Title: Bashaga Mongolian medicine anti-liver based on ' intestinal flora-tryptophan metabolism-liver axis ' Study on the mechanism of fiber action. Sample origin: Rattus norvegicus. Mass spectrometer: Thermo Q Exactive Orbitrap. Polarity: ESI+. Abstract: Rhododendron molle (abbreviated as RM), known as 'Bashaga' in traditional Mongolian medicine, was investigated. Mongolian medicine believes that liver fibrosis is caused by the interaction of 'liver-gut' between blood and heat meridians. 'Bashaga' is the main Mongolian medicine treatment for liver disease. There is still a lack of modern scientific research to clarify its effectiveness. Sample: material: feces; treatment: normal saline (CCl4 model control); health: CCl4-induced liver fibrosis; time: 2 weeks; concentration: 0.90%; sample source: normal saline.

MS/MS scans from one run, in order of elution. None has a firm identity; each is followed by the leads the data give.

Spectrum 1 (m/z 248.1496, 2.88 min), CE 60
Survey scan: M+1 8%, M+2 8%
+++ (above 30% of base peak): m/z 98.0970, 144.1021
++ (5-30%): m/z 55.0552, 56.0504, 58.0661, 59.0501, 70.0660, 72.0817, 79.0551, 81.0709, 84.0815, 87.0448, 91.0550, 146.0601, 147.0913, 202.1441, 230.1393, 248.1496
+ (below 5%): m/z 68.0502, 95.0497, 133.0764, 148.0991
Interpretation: C11H22NO5+; most likely C11H21NO5 as [M+H]+. No structure assigned.
Peaks: 55.0552 C4H7+; 56.0504 C3H6N+; 58.0661 C3H8N+; 59.0501 C3H7O+; 70.0660 C4H8N+; 72.0817 C4H10N+; 79.0551 C6H7+; 81.0709 C6H9+; 84.0815 C5H10N+; 87.0448 C4H7O2+; 91.0550 C7H7+; 98.0970 C6H12N+; 144.1021 C7H14NO2+; 146.0601 C9H8NO+; 202.1441 C10H20NO3+ loss of CH2O2; 230.1393 C11H20NO4+ loss of H2O; 248.1496 precursor

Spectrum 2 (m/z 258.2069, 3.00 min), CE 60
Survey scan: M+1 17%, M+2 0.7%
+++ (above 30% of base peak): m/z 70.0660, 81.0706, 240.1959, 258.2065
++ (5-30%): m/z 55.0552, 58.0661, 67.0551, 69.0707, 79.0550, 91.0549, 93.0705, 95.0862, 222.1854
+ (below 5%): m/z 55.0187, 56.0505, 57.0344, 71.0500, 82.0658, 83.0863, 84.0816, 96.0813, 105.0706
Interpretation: C14H28NO3+; most likely C14H27NO3 as [M+H]+. No structure assigned.
Chance of each structure for C14H27NO3 [M+H]+: CC1NC(CCCCCCCC(=O)O)CCC1O, p=0.46; other, p=0.54
Peaks: 55.0187 C3H3O+; 55.0552 C4H7+; 56.0505 C3H6N+; 57.0344 C3H5O+; 58.0661 C3H8N+; 67.0551 C5H7+; 69.0707 C5H9+; 70.0660 C4H8N+; 71.0500 C4H7O+; 79.0550 C6H7+; 81.0706 C6H9+; 82.0658 C5H8N+; 83.0863 C6H11+; 84.0816 C5H10N+; 91.0549 C7H7+; 93.0705 C7H9+; 95.0862 C7H11+; 96.0813 C6H10N+; 105.0706 C8H9+; 258.2065 precursor

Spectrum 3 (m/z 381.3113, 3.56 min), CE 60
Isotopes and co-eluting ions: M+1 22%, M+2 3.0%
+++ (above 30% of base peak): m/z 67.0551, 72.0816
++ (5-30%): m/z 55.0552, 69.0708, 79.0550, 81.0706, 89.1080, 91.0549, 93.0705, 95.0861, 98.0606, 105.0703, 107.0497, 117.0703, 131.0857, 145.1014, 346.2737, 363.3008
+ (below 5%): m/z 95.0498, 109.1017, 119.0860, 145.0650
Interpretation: C22H41N2O3+; most likely C22H40N2O3 as [M+H]+. No structure assigned.
Peaks: 55.0552 C4H7+; 67.0551 C5H7+; 69.0708 C5H9+; 72.0816 C4H10N+; 79.0550 C6H7+; 81.0706 C6H9+; 89.1080 C4H13N2+; 91.0549 C7H7+; 93.0705 C7H9+; 95.0498 C6H7O+; 95.0861 C7H11+; 98.0606 C5H8NO+; 105.0703 C8H9+; 107.0497 C7H7O+; 109.1017 C8H13+; 117.0703 C9H9+; 119.0860 C9H11+; 131.0857 C10H11+; 145.0650 C10H9O+; 145.1014 C11H13+

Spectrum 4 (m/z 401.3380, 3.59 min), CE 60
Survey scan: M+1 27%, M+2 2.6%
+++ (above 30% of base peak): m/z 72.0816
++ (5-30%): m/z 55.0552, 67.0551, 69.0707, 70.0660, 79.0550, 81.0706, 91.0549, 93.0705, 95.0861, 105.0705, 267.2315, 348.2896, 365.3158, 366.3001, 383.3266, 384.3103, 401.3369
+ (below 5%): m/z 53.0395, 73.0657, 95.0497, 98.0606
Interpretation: C22H45N2O4+; most likely C22H44N2O4 as [M+H]+. No structure assigned.
Peaks: 55.0552 C4H7+; 67.0551 C5H7+; 69.0707 C5H9+; 70.0660 C4H8N+; 72.0816 C4H10N+; 73.0657 C4H9O+; 79.0550 C6H7+; 81.0706 C6H9+; 91.0549 C7H7+; 93.0705 C7H9+; 95.0497 C6H7O+; 95.0861 C7H11+; 98.0606 C5H8NO+; 105.0705 C8H9+; 401.3369 precursor

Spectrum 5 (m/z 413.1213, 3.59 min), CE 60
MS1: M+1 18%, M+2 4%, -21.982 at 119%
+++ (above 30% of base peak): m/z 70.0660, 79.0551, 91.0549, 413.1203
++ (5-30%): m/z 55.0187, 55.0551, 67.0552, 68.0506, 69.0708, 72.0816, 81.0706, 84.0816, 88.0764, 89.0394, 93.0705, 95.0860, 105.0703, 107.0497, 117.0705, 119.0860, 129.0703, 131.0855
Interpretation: Small ions: 129.0703 C10H9+, 119.0860 C9H11+, 117.0705 C9H9+, 107.0497 C7H7O+, 105.0703 C8H9+, 95.0860 C7H11+, 93.0705 C7H9+, 91.0549 C7H7+, 89.0394 C7H5+, 88.0764 C4H10NO+, 84.0816 C5H10N+, 81.0706 C6H9+, 79.0551 C6H7+, 72.0816 C4H10N+, 70.0660 C4H8N+. Commonly read as 91.0549 (benzyl or tropylium), 70.0660 (proline immonium), though other structures fit.

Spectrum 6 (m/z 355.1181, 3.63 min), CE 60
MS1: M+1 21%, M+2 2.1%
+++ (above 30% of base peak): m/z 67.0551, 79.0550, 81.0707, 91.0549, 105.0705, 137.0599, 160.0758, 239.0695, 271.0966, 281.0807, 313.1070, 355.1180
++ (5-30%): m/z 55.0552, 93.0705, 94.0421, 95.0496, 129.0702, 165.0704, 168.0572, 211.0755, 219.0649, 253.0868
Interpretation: Ion formula probably C20H19O6+.
Peaks: 55.0552 C4H7+; 67.0551 C5H7+; 79.0550 C6H7+; 81.0707 C6H9+; 91.0549 C7H7+; 93.0705 C7H9+; 94.0421 C6H6O+•; 95.0496 C6H7O+; 105.0705 C8H9+; 129.0702 C10H9+; 137.0599 C8H9O2+; 165.0704 C13H9+; 168.0572 C12H8O+•; 211.0755 C14H11O2+; 253.0868 C16H13O3+; 355.1180 precursor

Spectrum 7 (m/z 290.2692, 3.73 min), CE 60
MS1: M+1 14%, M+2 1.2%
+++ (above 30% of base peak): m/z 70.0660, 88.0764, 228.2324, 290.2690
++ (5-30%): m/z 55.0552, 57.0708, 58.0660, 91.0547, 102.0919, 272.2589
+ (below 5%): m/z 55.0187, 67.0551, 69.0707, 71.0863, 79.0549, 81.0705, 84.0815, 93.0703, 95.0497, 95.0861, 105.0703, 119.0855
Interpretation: The ion is C16H36NO3+. Likely class: Organonitrogen compounds.
Peaks: 55.0552 C4H7+; 57.0708 C4H9+; 58.0660 C3H8N+; 67.0551 C5H7+; 70.0660 C4H8N+; 71.0863 C5H11+; 79.0549 C6H7+; 81.0705 C6H9+; 88.0764 C4H10NO+; 91.0547 C7H7+; 102.0919 C5H12NO+; 105.0703 C8H9+; 272.2589 C16H34NO2+ loss of H2O; 290.2690 precursor

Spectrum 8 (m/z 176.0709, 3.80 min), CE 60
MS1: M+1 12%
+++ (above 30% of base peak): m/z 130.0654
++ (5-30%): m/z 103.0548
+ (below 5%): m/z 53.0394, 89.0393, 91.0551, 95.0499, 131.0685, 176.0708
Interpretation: [M+H]+ of C10H9NO2, probably Indole-3-acetic acid, O=C(O)Cc1c[nH]c2ccccc12. Likely class: Indoles and derivatives.
Chance of each structure for C10H9NO2 [M+H]+: Indole-3-acetic acid, O=C(O)Cc1c[nH]c2ccccc12, p=0.71; other, p=0.29
Peaks: 103.0548 C8H7+ loss of C2H3NO2; 130.0654 C9H8N+ indolylmethyl (quinolinium); 176.0708 precursor

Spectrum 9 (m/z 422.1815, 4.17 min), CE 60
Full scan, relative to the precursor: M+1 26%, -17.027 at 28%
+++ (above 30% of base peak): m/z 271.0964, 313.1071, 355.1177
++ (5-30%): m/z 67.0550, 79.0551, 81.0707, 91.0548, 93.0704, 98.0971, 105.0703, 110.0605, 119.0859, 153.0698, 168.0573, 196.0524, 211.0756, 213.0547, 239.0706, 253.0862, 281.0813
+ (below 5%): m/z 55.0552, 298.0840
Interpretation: Small ions: 119.0859 C9H11+, 110.0605 C6H8NO+, 105.0703 C8H9+, 98.0971 C6H12N+, 93.0704 C7H9+, 91.0548 C7H7+, 81.0707 C6H9+, 79.0551 C6H7+, 67.0550 C5H7+. Commonly read as 91.0548 (benzyl or tropylium), though other structures fit.

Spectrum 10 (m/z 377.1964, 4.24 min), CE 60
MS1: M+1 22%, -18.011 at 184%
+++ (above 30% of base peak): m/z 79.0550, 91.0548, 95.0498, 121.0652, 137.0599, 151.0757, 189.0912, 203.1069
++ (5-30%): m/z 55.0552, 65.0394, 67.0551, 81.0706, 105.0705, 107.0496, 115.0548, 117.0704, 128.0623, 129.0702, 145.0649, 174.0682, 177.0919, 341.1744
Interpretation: Small ions: 129.0702 C10H9+, 121.0652 C8H9O+, 117.0704 C9H9+, 115.0548 C9H7+, 107.0496 C7H7O+, 105.0705 C8H9+, 95.0498 C6H7O+, 91.0548 C7H7+, 81.0706 C6H9+, 79.0550 C6H7+, 65.0394 C5H5+. Commonly read as 91.0548 (benzyl or tropylium), though other structures fit.

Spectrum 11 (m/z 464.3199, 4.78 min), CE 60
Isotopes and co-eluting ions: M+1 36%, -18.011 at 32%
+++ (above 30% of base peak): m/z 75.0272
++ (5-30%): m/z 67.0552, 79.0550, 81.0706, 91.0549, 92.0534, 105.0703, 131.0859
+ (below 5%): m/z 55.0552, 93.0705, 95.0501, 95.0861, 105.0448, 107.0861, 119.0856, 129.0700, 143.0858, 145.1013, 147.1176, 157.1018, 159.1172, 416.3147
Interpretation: Ion formula probably C27H46NO3S+.
Peaks: 67.0552 C5H7+; 75.0272 C3H7S+; 79.0550 C6H7+; 81.0706 C6H9+; 91.0549 C7H7+; 92.0534 C3H10NS+; 93.0705 C7H9+; 95.0861 C7H11+; 105.0703 C8H9+; 131.0859 C10H11+; 145.1013 C11H13+

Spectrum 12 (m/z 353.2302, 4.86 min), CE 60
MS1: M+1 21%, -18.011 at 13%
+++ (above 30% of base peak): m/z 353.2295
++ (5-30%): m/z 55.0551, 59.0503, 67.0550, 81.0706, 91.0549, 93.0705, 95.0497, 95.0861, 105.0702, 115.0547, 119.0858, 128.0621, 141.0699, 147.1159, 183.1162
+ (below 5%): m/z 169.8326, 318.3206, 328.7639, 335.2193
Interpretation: Formula candidates: C18H34NaO5+ 0.66. Top candidate: [M+Na]+ of C18H34O5. Assuming C18H34NaO5+: fragments: 141.0699 C11H9+, 119.0858 C9H11+, 115.0547 C9H7+, 105.0702 C8H9+, 95.0861 C7H11+, 95.0497 C6H7O+, 93.0705 C7H9+, 91.0549 C7H7+, 81.0706 C6H9+, 67.0550 C5H7+, 59.0503 C3H7O+, 55.0551 C4H7+.

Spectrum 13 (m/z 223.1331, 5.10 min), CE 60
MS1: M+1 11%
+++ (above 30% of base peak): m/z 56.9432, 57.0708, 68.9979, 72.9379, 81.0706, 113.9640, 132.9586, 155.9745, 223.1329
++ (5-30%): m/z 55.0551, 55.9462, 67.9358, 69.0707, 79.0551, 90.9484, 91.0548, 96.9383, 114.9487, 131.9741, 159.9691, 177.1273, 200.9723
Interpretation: The ion is C13H19O3+.

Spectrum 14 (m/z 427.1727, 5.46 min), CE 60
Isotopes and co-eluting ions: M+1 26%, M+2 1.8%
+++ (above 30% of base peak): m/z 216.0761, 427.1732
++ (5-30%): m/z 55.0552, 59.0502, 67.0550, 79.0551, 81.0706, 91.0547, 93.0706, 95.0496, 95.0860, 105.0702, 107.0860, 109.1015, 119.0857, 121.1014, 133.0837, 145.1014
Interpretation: C22H28NaO7+; most likely C22H28O7 as [M+Na]+. No structure assigned.
Peaks: 55.0552 C4H7+; 59.0502 C3H7O+; 67.0550 C5H7+; 79.0551 C6H7+; 81.0706 C6H9+; 91.0547 C7H7+; 93.0706 C7H9+; 95.0496 C6H7O+; 95.0860 C7H11+; 105.0702 C8H9+; 107.0860 C8H11+; 109.1015 C8H13+; 119.0857 C9H11+; 121.1014 C9H13+; 145.1014 C11H13+; 216.0761 C11H13NaO3+•; 427.1732 precursor

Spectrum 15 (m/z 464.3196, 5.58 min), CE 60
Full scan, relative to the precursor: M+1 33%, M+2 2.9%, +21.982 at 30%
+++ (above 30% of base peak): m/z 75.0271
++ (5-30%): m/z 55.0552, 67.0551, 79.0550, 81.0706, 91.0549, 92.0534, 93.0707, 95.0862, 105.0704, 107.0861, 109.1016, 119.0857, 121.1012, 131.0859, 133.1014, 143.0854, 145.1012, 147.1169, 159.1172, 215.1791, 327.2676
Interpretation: Ion formula probably C27H46NO3S+. Another ion of the same compound would help confirm this.
Peaks: 55.0552 C4H7+; 67.0551 C5H7+; 75.0271 C3H7S+; 79.0550 C6H7+; 81.0706 C6H9+; 91.0549 C7H7+; 92.0534 C3H10NS+; 93.0707 C7H9+; 95.0862 C7H11+; 105.0704 C8H9+; 107.0861 C8H11+; 109.1016 C8H13+; 119.0857 C9H11+; 121.1012 C9H13+; 131.0859 C10H11+; 133.1014 C10H13+; 143.0854 C11H11+; 145.1012 C11H13+; 147.1169 C11H15+; 159.1172 C12H15+

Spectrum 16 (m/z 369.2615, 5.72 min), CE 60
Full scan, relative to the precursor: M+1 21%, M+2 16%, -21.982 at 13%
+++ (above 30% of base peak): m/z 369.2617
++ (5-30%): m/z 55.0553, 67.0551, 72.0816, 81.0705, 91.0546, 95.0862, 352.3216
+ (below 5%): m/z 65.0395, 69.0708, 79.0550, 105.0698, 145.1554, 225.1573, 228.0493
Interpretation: Small ions: 95.0862 C7H11+, 91.0546 C7H7+, 81.0705 C6H9+, 79.0550 C6H7+, 72.0816 C4H10N+. Commonly read as 91.0546 (benzyl or tropylium), though other structures fit.

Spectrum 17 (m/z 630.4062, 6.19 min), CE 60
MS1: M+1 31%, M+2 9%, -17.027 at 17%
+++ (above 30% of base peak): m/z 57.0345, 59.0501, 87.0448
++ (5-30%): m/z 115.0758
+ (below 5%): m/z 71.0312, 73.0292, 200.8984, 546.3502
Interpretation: Small ions: 115.0758 C6H11O2+, 87.0448 C4H7O2+.

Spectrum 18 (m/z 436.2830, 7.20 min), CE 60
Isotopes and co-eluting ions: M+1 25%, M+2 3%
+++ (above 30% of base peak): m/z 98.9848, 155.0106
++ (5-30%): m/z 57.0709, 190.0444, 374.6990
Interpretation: Ion formula probably C21H43NO6P+.
Peaks: 57.0709 C4H9+; 98.9848 H4O4P+; 155.0106 C3H8O5P+

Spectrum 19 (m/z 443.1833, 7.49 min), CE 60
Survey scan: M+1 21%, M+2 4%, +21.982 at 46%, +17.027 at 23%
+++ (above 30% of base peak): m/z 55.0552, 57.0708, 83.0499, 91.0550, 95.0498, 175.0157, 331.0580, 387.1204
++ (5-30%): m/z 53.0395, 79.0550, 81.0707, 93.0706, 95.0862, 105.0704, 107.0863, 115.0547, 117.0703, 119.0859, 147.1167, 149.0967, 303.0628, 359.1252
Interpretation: Small ions: 149.0967 C10H13O+, 119.0859 C9H11+, 117.0703 C9H9+, 115.0547 C9H7+, 107.0863 C8H11+, 105.0704 C8H9+, 95.0862 C7H11+, 95.0498 C6H7O+, 93.0706 C7H9+, 91.0550 C7H7+, 83.0499 C5H7O+, 81.0707 C6H9+, 79.0550 C6H7+. Commonly read as 91.0550 (benzyl or tropylium), though other structures fit.

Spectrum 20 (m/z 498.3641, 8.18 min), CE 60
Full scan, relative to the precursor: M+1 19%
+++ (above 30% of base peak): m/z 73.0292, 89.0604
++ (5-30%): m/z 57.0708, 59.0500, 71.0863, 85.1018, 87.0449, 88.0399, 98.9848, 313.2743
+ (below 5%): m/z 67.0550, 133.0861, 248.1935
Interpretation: Ion formula probably C24H52NO9+. The call may need more than this one scan.
Peaks: 57.0708 C4H9+; 59.0500 C3H7O+; 71.0863 C5H11+; 73.0292 C3H5O2+; 85.1018 C6H13+; 87.0449 C4H7O2+; 89.0604 C4H9O2+; 133.0861 C6H13O3+

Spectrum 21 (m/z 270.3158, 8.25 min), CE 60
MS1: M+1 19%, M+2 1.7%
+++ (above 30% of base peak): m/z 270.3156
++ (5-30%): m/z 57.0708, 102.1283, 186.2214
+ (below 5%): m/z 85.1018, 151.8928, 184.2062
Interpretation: The ion is C18H40N+. Likely class: Organonitrogen compounds.
Peaks: 57.0708 C4H9+; 85.1018 C6H13+; 102.1283 C6H16N+; 184.2062 C12H26N+ loss of C6H14; 270.3156 precursor

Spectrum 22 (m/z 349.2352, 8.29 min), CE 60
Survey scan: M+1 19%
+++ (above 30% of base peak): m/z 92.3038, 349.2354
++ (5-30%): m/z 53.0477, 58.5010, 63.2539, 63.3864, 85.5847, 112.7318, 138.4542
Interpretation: Ion formula probably C19H34NaO4+. Another ion of the same compound would help confirm this.
